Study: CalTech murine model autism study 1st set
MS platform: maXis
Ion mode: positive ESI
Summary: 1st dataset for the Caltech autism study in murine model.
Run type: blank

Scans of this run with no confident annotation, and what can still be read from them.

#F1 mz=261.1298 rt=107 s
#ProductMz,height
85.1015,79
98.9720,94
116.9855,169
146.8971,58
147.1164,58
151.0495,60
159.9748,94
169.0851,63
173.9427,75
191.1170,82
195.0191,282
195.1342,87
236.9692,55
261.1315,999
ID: No formula scored well. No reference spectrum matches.

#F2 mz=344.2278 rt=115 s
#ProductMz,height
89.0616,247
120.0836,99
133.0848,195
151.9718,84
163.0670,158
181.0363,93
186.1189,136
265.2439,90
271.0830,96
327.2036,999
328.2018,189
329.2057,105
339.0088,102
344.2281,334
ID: Ion formula probably C14H34NO8+. This spectrum alone may not be enough to confirm it.

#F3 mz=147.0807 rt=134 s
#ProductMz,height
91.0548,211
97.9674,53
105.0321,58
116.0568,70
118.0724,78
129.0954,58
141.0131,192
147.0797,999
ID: Ion formula probably C10H11O+.

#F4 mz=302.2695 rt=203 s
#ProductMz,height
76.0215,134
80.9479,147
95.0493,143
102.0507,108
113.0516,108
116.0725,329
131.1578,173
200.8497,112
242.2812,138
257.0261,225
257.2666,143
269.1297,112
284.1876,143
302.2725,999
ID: No formula scored well. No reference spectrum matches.

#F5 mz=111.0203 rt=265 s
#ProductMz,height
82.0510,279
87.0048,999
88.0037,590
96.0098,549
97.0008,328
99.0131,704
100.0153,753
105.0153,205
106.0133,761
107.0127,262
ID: Ion formula probably C2H8O3P+. Much of the strong signal is not assigned to this ion.

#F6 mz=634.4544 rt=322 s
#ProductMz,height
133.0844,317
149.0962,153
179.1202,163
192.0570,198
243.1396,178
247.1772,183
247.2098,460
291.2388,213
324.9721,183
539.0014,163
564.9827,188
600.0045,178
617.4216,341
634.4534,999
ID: Ion formula probably C33H64NO10+.

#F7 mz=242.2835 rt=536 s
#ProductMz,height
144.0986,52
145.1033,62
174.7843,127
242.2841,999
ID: Ion formula probably C16H36N+.

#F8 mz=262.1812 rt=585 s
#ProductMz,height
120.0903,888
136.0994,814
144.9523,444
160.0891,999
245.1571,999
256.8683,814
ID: Ion formula probably C16H24NO2+. This scan alone may not settle the call.

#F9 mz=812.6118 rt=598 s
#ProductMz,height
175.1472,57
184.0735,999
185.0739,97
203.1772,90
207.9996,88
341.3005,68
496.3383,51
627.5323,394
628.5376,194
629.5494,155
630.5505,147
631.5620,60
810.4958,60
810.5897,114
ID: Ion C46H87NO8P+, likely [M+H]+ of C46H86NO8P; structure open. Class: Glycerophospholipids. (p = 0.78).
Peaks:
- 175.1472 = C13H19+
- 184.0735 = C5H15NO4P+
- 203.1772 = C15H23+
- 207.9996 = C5H7NO6P+
- 496.3383 = C24H51NO7P+
- 627.5323 = C41H71O4+ (loss of C5H16NO4P)
- 629.5494 = C41H73O4+ (loss of C5H14NO4P)
- 631.5620 = C41H75O4+ (loss of C5H12NO4P)

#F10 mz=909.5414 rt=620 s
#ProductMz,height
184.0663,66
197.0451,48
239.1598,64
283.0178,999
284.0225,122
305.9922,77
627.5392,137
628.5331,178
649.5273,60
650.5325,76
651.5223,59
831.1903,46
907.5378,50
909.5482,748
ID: Ion C47H83NaO13P+, likely [M+Na]+ of C47H83O13P; structure open. Class: Glycerophospholipids. (p = 0.74).
Peaks:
- 197.0451 = C9H9O5+
- 239.1598 = C12H24NaO3+
- 283.0178 = C6H13NaO9P+
- 627.5392 = C36H77NaO4P+
- 909.5482 = precursor

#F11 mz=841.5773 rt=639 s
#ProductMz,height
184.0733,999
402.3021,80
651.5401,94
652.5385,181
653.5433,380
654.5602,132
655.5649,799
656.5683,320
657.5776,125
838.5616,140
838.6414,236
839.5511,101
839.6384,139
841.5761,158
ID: Tentatively the lipid PS 40:4 (C46H82NO10P, [M+H]+). What was isolated is the M+1 isotope of that ion. (p = 0.64)

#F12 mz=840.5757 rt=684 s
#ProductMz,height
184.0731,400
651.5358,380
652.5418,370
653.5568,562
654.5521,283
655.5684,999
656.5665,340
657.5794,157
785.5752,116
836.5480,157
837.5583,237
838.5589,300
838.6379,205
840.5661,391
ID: Probably PS 40:4, C46H82NO10P, as [M+H]+. (p = 0.87).
Peaks:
- 184.0731 = C5H15NO4P+
- 652.5418 = C39H75NO4P+ (loss of C7H8O6)
- 654.5521 = C39H77NO4P+ (loss of C7H6O6)
- 655.5684 = C43H75O4+ (loss of C3H8NO6P)
- 657.5794 = C43H77O4+ (loss of C3H6NO6P)
- 840.5661 = precursor

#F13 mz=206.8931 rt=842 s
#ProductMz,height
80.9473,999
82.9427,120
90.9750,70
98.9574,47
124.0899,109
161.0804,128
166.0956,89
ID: Reads as salt cluster ion (CHO2Cl2Na4+). This scan alone may not settle the call. (p = 0.93)

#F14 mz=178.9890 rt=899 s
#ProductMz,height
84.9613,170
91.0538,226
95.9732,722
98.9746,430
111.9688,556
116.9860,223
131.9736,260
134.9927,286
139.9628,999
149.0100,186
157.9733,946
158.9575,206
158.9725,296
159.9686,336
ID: No formula scored well. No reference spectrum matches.
